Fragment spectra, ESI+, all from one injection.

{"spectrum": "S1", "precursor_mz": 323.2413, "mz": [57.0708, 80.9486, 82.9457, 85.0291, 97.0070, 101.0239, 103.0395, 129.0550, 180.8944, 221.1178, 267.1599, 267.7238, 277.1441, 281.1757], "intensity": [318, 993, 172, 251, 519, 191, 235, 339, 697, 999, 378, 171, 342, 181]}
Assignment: Best ion formula, uncertain: C19H32NO3+. What was isolated is the M+1 isotope of that ion. tR 1.5 min. Collision energy 27.5.

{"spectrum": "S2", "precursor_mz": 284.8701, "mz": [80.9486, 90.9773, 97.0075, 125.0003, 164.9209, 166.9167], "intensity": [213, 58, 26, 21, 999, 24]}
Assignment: Reads as inorganic or metal-containing ion. (p = 0.80) The spectrum may be mixed. tR 1.5 min. Collision energy 27.5.

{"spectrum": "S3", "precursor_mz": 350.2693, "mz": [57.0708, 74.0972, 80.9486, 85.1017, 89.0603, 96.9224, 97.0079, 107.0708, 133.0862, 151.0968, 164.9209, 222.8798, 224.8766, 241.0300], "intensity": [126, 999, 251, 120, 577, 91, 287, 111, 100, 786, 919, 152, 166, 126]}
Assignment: Best ion formula, uncertain: C21H36NO3+. Some main peaks are unassigned, so the spectrum may be mixed. The spectrum may be mixed. tR 1.6 min. Collision energy 27.5.

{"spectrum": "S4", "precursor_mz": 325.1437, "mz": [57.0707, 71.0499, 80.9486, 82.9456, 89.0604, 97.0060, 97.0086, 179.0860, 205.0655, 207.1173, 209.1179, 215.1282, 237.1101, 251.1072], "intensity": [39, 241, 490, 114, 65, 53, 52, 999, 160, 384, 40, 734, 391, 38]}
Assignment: Ion C20H21O4+, likely [M+H]+ of C20H20O4; structure open. (p = 0.85) The spectrum may be mixed. tR 1.5 min. Collision energy 27.5.
Annotated peaks: m/z 209.1179 C12H17O3+ (loss of C8H4O) | m/z 207.1173 C16H15+ (loss of C4H6O4) | m/z 205.0655 C15H9O+ (loss of C5H12O3) | m/z 179.0860 C14H11+ (loss of C6H10O4) | m/z 71.0499 C4H7O+

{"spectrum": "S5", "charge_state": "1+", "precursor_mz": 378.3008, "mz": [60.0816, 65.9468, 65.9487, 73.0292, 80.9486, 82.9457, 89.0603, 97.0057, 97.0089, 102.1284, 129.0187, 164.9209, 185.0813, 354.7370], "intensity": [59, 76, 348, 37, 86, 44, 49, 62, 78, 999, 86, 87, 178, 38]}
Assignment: Small ions: 129.0187 C5H5O4+, 102.1284 C6H16N+. tR 1.5 min. Collision energy 27.5.

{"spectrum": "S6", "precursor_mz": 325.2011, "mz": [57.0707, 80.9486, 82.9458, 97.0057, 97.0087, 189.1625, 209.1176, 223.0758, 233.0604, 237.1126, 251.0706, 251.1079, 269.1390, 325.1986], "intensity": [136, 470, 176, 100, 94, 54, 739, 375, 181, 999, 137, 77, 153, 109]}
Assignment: Best ion formula, uncertain: C18H29O5+. Another ion of the same compound would help confirm this. (p = 0.74) The spectrum may be mixed. tR 1.3 min. Collision energy 27.5.
Annotated peaks: m/z 325.1986 precursor | m/z 269.1390 C14H21O5+ (loss of C4H8) | m/z 237.1126 C13H17O4+ (loss of C5H12O) | m/z 209.1176 C12H17O3+ (loss of C6H12O2) | m/z 57.0707 C4H9+

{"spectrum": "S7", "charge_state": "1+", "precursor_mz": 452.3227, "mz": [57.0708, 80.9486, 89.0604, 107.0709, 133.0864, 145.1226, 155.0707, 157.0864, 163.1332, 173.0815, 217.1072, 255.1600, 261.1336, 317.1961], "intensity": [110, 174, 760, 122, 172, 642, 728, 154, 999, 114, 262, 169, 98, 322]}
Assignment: Likely Bis[2-(2-butoxyethoxy)ethyl] hexandioate, CCCCOCCOCCOC(=O)CCCCC(=O)OCCOCCOCCCC (C22H42O8, [M+NH4]+). (p = 0.71). tR 1.5 min. Collision energy 27.5.
Ranked candidates for C22H42O8 [M+NH4]+: Bis[2-(2-butoxyethoxy)ethyl] hexandioate, CCCCOCCOCCOC(=O)CCCCC(=O)OCCOCCOCCCC 71% | none of these 29%
Annotated peaks: m/z 217.1072 C10H17O5+ | m/z 173.0815 C8H13O4+ | m/z 163.1332 C8H19O3+ (*OCCOCCOCCCC) | m/z 157.0864 C8H13O3+ | m/z 155.0707 C8H11O3+ | m/z 145.1226 C8H17O2+ (*CCOCCOCCCC) | m/z 133.0864 C6H13O3+ | m/z 107.0709 C4H11O3+ | m/z 89.0604 C4H9O2+ | m/z 57.0708 C4H9+ (*CCCC)

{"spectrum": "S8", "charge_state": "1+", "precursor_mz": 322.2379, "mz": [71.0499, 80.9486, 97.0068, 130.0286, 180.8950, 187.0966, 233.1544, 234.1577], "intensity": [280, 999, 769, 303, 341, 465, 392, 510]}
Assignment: Best ion formula, uncertain: C19H32NO3+. This scan alone may not settle the call. Some main peaks are unassigned, so the spectrum may be mixed. tR 1.5 min. Collision energy 27.5.

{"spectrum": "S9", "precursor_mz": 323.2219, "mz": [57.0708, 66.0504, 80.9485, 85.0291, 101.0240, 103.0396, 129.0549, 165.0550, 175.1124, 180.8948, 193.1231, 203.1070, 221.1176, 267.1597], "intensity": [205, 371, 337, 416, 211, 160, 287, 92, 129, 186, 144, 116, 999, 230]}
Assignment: Ion C19H31O4+, likely [M+H]+ of C19H30O4; structure open. (p = 0.74). tR 1.4 min. Collision energy 27.5.
Annotated peaks: m/z 267.1597 C15H23O4+ (loss of C4H8) | m/z 221.1176 C13H17O3+ (loss of C6H14O) | m/z 193.1231 C12H17O2+ (loss of C7H14O2) | m/z 175.1124 C12H15O+ (loss of C7H16O3) | m/z 165.0550 C9H9O3+ (loss of C10H22O) | m/z 129.0549 C6H9O3+ (loss of C13H22O) | m/z 103.0396 C4H7O3+ | m/z 101.0240 C4H5O3+ | m/z 85.0291 C4H5O2+ | m/z 57.0708 C4H9+

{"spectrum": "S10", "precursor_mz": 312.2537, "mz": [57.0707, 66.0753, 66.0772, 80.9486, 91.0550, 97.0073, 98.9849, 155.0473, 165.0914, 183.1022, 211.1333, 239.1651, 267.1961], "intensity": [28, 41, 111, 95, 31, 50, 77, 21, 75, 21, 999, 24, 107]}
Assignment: Ion C18H34NO3+, likely [M+NH4]+ of C18H30O3; structure open. (p = 0.73) The spectrum may be mixed. tR 1.6 min. Collision energy 27.5.
Annotated peaks: m/z 267.1961 C16H27O3+ (loss of C2H7N) | m/z 211.1333 C12H19O3+ (loss of C6H15N) | m/z 165.0914 C10H13O2+ (loss of C8H21NO)

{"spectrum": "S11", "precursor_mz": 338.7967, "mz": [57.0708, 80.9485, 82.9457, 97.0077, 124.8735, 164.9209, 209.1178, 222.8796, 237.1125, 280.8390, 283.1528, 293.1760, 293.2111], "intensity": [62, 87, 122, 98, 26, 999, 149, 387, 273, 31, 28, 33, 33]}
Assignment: Reads as inorganic or metal-containing ion. This scan alone may not settle the call. (p = 0.78). tR 1.5 min. Collision energy 27.5.

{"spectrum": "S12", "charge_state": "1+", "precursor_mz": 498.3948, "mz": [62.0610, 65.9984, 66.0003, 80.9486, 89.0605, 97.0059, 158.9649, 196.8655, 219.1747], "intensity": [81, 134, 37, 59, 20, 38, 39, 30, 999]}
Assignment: Tentative formulas, best first: C32H52NO3+ 0.39. tR 1.4 min. Collision energy 27.5.

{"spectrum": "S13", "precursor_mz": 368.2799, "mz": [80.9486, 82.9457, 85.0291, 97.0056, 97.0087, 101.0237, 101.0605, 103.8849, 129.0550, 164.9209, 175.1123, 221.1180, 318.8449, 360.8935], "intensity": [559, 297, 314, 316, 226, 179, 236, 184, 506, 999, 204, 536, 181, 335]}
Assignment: Best ion formula, uncertain: C21H38NO4+. Another ion of the same compound would help confirm this. Some main peaks are unassigned, so the spectrum may be mixed. tR 1.4 min. Collision energy 27.5.

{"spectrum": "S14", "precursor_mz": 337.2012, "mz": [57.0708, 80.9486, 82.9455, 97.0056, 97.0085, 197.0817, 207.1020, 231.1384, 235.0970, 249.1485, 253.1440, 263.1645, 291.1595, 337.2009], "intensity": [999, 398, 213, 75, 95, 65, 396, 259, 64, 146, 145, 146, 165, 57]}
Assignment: Best ion formula, uncertain: C19H29O5+. (p = 0.64). tR 1.6 min. Collision energy 27.5.
Annotated peaks: m/z 337.2009 precursor | m/z 291.1595 C17H23O4+ (loss of C2H6O) | m/z 263.1645 C16H23O3+ (loss of C3H6O2) | m/z 253.1440 C14H21O4+ (loss of C5H8O) | m/z 249.1485 C15H21O3+ (loss of C4H8O2) | m/z 235.0970 C13H15O4+ (loss of C6H14O) | m/z 231.1384 C15H19O2+ (loss of C4H10O3) | m/z 207.1020 C12H15O3+ (loss of C7H14O2) | m/z 197.0817 C10H13O4+ (loss of C9H16O) | m/z 57.0708 C4H9+

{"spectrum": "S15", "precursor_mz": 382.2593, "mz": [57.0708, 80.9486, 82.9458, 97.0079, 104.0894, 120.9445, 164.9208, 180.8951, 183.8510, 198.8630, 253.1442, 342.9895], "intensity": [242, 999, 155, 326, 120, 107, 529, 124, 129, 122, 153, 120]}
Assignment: Best ion formula, uncertain: C21H36NO5+. This scan alone may not settle the call. Some main peaks are unassigned, so the spectrum may be mixed. tR 1.6 min. Collision energy 27.5.

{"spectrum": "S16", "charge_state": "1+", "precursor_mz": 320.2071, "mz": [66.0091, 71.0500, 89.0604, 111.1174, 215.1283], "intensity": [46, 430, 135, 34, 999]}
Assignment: Likely Tributyrin (C4:0), CCCC(=O)OCC(COC(=O)CCC)OC(=O)CCC (C15H26O6, [M+NH4]+). (p = 0.80). tR 1.4 min. Collision energy 27.5.
Ranked candidates for C15H26O6 [M+NH4]+: Tributyrin (C4:0), CCCC(=O)OCC(COC(=O)CCC)OC(=O)CCC 80% | 2,3-bis(2-methylpropanoyloxy)propyl 2-methylpropanoate, CC(C)C(=O)OCC(COC(=O)C(C)C)OC(=O)C(C)C 4% | none of these 16%
Annotated peaks: m/z 215.1283 C11H19O4+ (loss of C4H11NO2) | m/z 89.0604 C4H9O2+ (*OC(=O)CCC) | m/z 71.0500 C4H7O+ (*C(=O)CCC)

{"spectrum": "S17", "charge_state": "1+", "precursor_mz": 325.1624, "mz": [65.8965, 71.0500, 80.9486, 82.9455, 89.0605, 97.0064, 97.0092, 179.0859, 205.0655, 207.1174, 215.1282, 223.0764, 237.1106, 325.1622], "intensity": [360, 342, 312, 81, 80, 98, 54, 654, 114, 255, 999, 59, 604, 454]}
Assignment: Likely Tributyrin (C4:0), CCCC(=O)OCC(COC(=O)CCC)OC(=O)CCC (C15H26O6, [M+Na]+). Class: Glycerolipids. (p = 0.83). tR 1.4 min. Collision energy 27.5.
Ranked candidates for C15H26O6 [M+Na]+: Tributyrin (C4:0), CCCC(=O)OCC(COC(=O)CCC)OC(=O)CCC 83% | 1,1-di(butanoyloxy)propyl butanoate, CCCC(=O)OC(CC)(OC(=O)CCC)OC(=O)CCC 4% | 2,3-bis(2-methylpropanoyloxy)propyl 2-methylpropanoate, CC(C)C(=O)OCC(COC(=O)C(C)C)OC(=O)C(C)C 3% | none of these 10%
Annotated peaks: m/z 325.1622 precursor | m/z 237.1106 C11H18NaO4+ (loss of C4H8O2) | m/z 215.1282 C11H19O4+ (loss of C4H7NaO2) | m/z 89.0605 C4H9O2+ (*OC(=O)CCC) | m/z 71.0500 C4H7O+ (*C(=O)CCC)

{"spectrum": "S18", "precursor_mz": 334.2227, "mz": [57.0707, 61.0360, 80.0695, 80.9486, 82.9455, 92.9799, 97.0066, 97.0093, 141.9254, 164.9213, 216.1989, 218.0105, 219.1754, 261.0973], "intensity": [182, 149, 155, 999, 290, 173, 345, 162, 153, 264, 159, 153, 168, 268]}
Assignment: Best ion formula, uncertain: C16H32NO6+. Another ion of the same compound would help confirm this. Some main peaks are unassigned, so the spectrum may be mixed. tR 1.4 min. Collision energy 27.5.

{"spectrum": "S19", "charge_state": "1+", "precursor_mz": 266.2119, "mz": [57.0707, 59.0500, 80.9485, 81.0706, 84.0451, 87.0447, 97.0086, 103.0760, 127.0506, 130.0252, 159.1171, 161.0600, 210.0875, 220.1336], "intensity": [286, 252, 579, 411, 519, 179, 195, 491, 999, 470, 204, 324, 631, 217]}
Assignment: Small ions: 103.0760 C5H11O2+, 87.0447 C4H7O2+. The spectrum may be mixed. tR 1.5 min. Collision energy 27.5.

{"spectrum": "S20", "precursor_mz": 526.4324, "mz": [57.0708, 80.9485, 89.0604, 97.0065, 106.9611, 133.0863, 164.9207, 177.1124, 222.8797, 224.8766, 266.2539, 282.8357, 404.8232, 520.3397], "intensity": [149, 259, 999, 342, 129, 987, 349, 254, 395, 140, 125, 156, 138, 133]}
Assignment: The ion is C27H60NO8+. This scan alone may not settle the call. Some main peaks are unassigned, so the spectrum may be mixed. tR 1.5 min. Collision energy 27.5.

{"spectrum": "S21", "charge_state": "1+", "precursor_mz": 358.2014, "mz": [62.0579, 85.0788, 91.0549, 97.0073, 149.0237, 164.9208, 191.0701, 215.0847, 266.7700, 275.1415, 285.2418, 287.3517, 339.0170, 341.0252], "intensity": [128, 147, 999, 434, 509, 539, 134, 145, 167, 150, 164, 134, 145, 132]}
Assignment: Best ion formula, uncertain: C21H28NO4+. This scan alone may not settle the call. Some main peaks are unassigned, so the spectrum may be mixed. tR 1.4 min. Collision energy 27.5.

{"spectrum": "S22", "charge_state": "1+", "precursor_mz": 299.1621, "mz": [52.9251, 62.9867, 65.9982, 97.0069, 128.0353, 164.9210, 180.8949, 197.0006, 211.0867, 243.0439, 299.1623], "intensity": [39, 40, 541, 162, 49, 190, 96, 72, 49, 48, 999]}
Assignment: The ion is C17H24NaO3+. Another ion of the same compound would help confirm this. tR 1.5 min. Collision energy 27.5.

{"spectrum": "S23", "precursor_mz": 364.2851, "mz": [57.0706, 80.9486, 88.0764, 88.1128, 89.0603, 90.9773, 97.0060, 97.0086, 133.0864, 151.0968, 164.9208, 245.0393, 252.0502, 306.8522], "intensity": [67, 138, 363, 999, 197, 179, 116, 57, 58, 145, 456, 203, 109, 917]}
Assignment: The ion is C22H38NO3+. Some main peaks are unassigned, so the spectrum may be mixed. The spectrum may be mixed. tR 1.5 min. Collision energy 27.5.

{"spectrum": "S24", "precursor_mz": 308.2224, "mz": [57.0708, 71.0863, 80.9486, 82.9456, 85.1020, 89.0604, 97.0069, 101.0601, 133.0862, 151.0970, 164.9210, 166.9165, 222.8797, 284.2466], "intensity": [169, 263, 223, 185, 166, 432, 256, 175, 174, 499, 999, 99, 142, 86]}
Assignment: The ion is C18H30NO3+. Another ion of the same compound would help confirm this. Some main peaks are unassigned, so the spectrum may be mixed. The spectrum may be mixed. tR 1.5 min. Collision energy 27.5.

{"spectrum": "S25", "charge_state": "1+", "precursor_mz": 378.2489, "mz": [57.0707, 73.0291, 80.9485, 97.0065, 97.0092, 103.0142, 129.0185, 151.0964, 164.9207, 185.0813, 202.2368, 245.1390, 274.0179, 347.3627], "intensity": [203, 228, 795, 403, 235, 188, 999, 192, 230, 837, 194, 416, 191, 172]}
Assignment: Likely Tributyl citrate, CCCCOC(=O)CC(O)(CC(=O)OCCCC)C(=O)OCCCC or a close isomer (C18H32O7, [M+NH4]+). Some main peaks are unassigned, so the spectrum may be mixed. tR 1.4 min. Collision energy 27.5.

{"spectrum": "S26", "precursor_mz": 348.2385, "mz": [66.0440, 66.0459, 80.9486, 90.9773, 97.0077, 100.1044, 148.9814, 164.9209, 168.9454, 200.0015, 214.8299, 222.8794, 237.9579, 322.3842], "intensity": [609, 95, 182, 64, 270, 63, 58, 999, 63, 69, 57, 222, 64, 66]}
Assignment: Best ion formula, uncertain: C17H34NO6+. This spectrum alone may not be enough to confirm it. Some main peaks are unassigned, so the spectrum may be mixed. tR 1.5 min. Collision energy 27.5.

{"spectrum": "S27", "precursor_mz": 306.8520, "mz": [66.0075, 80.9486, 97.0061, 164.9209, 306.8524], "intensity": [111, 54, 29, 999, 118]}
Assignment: Reads as inorganic or metal-containing ion. (p = 0.80). tR 1.5 min. Collision energy 27.5.

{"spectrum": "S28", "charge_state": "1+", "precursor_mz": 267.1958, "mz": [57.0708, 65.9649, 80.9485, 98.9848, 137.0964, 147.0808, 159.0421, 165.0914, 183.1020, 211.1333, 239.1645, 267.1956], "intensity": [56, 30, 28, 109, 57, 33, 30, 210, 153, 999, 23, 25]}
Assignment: Ion C16H27O3+, likely [M+H]+ of C16H26O3; structure open. (p = 0.86). tR 1.6 min. Collision energy 27.5.
Annotated peaks: m/z 267.1956 precursor | m/z 211.1333 C12H19O3+ (loss of C4H8) | m/z 183.1020 C10H15O3+ (loss of C6H12) | m/z 165.0914 C10H13O2+ (loss of C6H14O) | m/z 137.0964 C9H13O+ (loss of C7H14O2) | m/z 57.0708 C4H9+

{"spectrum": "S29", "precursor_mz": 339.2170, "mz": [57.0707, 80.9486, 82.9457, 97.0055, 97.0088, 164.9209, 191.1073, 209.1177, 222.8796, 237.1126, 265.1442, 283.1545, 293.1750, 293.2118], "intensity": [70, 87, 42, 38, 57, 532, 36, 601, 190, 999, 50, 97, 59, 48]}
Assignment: Best ion formula, uncertain: C19H31O5+. (p = 0.51). tR 1.5 min. Collision energy 27.5.
Annotated peaks: m/z 293.2118 C18H29O3+ (loss of CH2O2) | m/z 293.1750 C17H25O4+ (loss of C2H6O) | m/z 283.1545 C15H23O5+ (loss of C4H8) | m/z 265.1442 C15H21O4+ (loss of C4H10O) | m/z 237.1126 C13H17O4+ (loss of C6H14O) | m/z 209.1177 C12H17O3+ (loss of C7H14O2) | m/z 57.0707 C4H9+

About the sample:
Organism or sample type: Homo sapiens
MS platform: Thermo Q Exactive Orbitrap
Sample: treatment: adipogenic differentiation cocktail; method: hexane phase; reversed phase C18; positive mode; material: Adipocyte spheroids; time: day 0; strain: TERT-hWA; extract: hexane phase
Study: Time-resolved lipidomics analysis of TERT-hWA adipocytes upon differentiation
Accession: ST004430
